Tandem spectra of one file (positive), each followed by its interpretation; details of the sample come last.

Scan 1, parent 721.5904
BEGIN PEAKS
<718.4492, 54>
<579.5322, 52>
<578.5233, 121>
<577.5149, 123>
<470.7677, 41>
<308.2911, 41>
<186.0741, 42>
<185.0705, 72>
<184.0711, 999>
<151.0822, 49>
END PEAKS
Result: Tentatively the lipid PC O-32:0 (C40H82NO7P, [M+H]+). What was isolated is the M+1 isotope of that ion. (p = 0.61). Elutes at 9.0 min.

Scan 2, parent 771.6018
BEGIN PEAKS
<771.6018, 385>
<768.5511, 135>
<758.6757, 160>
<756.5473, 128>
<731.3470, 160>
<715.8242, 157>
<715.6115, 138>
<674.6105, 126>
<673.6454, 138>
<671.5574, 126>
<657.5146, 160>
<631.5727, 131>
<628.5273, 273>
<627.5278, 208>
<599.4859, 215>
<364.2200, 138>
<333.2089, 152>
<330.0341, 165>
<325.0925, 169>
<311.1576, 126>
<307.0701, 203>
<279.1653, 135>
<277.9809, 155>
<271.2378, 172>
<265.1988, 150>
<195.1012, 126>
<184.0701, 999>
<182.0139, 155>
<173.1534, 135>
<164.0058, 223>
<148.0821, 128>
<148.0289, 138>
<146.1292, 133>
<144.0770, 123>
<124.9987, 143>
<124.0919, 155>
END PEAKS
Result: Best ion formula, uncertain: C43H84N2O7P+. Elutes at 11.1 min.

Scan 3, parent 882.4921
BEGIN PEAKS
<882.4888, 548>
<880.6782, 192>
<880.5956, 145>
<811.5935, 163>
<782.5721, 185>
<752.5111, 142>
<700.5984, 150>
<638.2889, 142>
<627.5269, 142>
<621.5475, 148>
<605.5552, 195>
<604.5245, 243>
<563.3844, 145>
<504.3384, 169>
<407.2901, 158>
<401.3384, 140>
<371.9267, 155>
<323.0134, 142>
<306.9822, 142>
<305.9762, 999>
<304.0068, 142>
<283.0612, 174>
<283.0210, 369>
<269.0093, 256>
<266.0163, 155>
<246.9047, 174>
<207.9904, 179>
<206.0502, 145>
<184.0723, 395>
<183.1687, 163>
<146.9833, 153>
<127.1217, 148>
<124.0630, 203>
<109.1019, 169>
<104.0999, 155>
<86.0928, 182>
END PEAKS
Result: Small ions: 127.1217 C7H15N2+, 109.1019 C8H13+. Elutes at 9.6 min.

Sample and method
Organism listed for the study: Homo sapiens
Acquired on: maXis
Preparation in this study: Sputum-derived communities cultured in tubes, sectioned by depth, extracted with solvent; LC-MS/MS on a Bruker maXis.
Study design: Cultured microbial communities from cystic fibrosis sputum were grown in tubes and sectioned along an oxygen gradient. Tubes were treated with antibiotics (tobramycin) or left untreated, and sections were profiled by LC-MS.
This injection: material: sputum culture section
Dataset: 3D WinCF Tubes
Tags: cystic fibrosis
Repository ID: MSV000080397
